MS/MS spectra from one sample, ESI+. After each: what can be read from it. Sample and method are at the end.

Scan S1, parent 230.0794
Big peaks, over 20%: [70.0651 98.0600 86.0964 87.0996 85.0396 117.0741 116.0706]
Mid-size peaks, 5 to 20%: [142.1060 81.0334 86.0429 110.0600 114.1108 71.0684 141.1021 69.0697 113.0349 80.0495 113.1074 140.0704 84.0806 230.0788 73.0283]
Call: Ion formula probably C11H13NNaO3+. This ion alone may not settle the call. (p = 0.77). Elutes at 162 s.

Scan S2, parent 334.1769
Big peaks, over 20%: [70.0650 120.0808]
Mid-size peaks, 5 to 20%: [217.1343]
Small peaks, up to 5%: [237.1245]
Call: Tentatively Pro-Phe-Ala, CC(NC(=O)C(Cc1ccccc1)NC(=O)C1CCCN1)C(=O)O or a related isomer (C17H23N3O4, [M+H]+). (p = 0.69). Elutes at 163 s.
Structure candidates for C17H23N3O4 [M+H]+, most likely first: 69% Pro-Phe-Ala, CC(NC(=O)C(Cc1ccccc1)NC(=O)C1CCCN1)C(=O)O; 31% not listed

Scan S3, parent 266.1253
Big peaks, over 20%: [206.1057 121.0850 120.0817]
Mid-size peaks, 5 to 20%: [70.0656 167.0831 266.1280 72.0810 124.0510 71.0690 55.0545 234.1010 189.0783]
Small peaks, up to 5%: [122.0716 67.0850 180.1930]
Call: Ion formula probably C11H16N5O3+. (p = 0.53). Elutes at 166 s.

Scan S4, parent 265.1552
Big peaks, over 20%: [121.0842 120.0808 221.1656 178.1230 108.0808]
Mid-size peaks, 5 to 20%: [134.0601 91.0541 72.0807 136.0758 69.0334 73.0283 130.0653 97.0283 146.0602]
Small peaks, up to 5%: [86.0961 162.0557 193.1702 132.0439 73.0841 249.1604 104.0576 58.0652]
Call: Mass differences fit CO2 to 221.1656. Ion formula probably C14H21N2O3+. (p = 0.74). Elutes at 169 s.

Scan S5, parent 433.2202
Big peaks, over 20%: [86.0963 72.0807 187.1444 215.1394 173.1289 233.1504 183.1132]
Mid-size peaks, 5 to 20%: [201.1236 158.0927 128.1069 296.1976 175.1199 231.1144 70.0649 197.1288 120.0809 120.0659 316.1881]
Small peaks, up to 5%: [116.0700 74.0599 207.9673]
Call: Ion formula probably C20H29N6O5+. This scan alone may not settle the call. (p = 0.72). Elutes at 170 s.
Structure candidates for C20H28N6O5 [M+H]+, most likely first: 24% PyroGlu-Phe-Arg, NC(N)=NCCCC(NC(=O)C(Cc1ccccc1)NC(=O)C1CCC(=O)N1)C(=O)O; 76% not listed

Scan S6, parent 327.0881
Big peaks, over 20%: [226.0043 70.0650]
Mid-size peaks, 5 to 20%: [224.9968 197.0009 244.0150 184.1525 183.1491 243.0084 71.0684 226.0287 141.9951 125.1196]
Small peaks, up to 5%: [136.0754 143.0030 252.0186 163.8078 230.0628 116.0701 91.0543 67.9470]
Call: By mass alone: 70.0650 C4H8N+. Elutes at 170 s.

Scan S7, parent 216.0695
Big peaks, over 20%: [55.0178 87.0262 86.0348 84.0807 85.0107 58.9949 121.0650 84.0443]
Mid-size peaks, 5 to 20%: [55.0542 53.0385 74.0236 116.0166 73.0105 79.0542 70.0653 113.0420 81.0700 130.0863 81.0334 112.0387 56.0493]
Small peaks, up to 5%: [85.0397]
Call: Mass differences fit C5H7NO3 to 87.0262. Ion formula probably C9H14NO3S+. This ion alone may not settle the call. (p = 0.89). Elutes at 173 s.

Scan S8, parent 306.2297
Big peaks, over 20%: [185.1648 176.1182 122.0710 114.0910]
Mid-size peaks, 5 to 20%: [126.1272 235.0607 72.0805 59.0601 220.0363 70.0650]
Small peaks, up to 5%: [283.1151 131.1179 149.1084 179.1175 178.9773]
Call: By mass alone: 126.1272 C8H16N+, 122.0710 C6H8N3+, 72.0805 C4H10N+, 70.0650 C4H8N+, 59.0601 C2H7N2+. Tentative formulas, best first: C16H28N5O+, score 0.72. Top candidate: [M+H]+ of C16H27N5O. Elutes at 175 s.

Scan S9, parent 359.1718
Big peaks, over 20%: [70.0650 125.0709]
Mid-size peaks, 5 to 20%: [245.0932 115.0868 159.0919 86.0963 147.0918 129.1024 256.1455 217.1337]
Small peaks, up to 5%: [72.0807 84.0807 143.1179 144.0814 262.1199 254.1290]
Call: Tentatively O=C(O)CNC(=O)C(Cc1c[nH]c2ccccc12)NC(=O)C1CCCN1 or a related isomer (C18H22N4O4, [M+H]+). Class: Carboxylic acids and derivatives. (p = 0.67). Elutes at 176 s.
Structure candidates for C18H22N4O4 [M+H]+, most likely first: 67% O=C(O)CNC(=O)C(Cc1c[nH]c2ccccc12)NC(=O)C1CCCN1; 33% not listed

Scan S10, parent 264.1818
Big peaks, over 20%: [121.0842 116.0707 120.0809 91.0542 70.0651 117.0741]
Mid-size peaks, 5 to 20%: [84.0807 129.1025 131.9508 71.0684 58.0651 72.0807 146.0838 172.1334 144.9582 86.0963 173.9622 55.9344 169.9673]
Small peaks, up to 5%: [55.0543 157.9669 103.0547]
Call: By mass alone: 129.1025 C6H13N2O+, 116.0707 C5H10NO2+, 84.0807 C5H10N+, 70.0651 C4H8N+, 58.0651 C3H8N+. Elutes at 176 s.

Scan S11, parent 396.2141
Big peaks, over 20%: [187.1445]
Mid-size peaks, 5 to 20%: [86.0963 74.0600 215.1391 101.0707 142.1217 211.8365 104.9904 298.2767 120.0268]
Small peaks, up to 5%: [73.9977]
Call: Ion C19H30N3O6+, likely [M+H]+ of C19H29N3O6; structure open. Class: Polypeptides. (p = 0.97). Elutes at 183 s.
Structure candidates for C19H29N3O6 [M+H]+, most likely first: 7% Thr-Ile-Tyr, CCC(C)C(NC(=O)C(N)C(C)O)C(=O)NC(Cc1ccc(O)cc1)C(=O)O; 4% Thr-Leu-Tyr, CC(C)CC(NC(=O)C(N)C(C)O)C(=O)NC(Cc1ccc(O)cc1)C(=O)O; 89% not listed

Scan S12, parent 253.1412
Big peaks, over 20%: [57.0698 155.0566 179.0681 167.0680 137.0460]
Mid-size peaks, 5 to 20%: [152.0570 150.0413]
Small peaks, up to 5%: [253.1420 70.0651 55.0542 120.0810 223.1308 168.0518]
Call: By mass alone: 137.0460 C5H5N4O+, 57.0698 C4H9+. Elutes at 183 s.

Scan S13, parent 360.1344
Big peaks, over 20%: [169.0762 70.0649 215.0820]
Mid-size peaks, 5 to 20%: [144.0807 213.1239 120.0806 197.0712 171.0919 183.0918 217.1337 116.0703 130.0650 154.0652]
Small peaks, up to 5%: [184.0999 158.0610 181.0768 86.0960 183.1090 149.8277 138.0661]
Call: By mass alone: 171.0919 C11H11N2+, 144.0807 C10H10N+, 120.0806 C8H10N+, 116.0703 C5H10NO2+, 70.0649 C4H8N+. Tentative formulas, best first: C13H22N5O5S+, score 0.10. Elutes at 188 s.

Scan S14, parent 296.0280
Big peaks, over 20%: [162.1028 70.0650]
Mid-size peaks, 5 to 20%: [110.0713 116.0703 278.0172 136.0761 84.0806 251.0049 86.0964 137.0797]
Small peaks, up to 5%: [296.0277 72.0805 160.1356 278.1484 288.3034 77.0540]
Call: Mass differences fit H2O to 278.0172. By mass alone: 116.0703 C5H10NO2+, 110.0713 C5H8N3+, 86.0964 C5H12N+, 84.0806 C5H10N+, 70.0650 C4H8N+. Elutes at 190 s.

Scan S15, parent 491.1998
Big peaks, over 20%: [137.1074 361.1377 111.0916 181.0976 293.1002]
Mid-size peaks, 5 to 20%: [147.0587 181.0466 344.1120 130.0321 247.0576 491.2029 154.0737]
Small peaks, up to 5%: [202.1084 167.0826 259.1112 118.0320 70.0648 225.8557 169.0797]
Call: By mass alone: 137.1074 C8H13N2+, 111.0916 C6H11N2+. Elutes at 191 s.

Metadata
Source: Burkholderia
Mass spectrometer: Orbitrap ID-X
Preparation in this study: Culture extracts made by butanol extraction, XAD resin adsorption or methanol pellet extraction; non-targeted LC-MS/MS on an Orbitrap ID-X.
Medium: M20
Method: Orbitrap ID-X LC-MS/MS
Extract: butanol
Dataset: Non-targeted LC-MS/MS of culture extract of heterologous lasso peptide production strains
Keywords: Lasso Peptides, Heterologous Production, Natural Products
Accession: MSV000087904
